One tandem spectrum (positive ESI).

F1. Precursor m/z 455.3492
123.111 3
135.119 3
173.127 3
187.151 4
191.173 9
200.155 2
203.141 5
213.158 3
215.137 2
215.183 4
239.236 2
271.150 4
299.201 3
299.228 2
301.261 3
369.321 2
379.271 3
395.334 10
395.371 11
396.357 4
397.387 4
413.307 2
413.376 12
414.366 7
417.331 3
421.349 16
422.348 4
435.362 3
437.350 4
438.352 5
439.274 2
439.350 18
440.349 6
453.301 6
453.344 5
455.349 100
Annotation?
Tentative composition C30H47O3+. This scan alone may not settle the call. RT 7.2 min.

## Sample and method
Source given for the study: environmental samples
MS platform: maXis
Study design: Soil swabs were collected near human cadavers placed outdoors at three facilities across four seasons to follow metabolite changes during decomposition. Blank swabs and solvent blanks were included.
Run details: material: soil swab near human cadaver; treatment: cadaver decomposition; setting: semi-arid steppe facility; method: reverse phase C18, positive ESI, maXis II
Dataset: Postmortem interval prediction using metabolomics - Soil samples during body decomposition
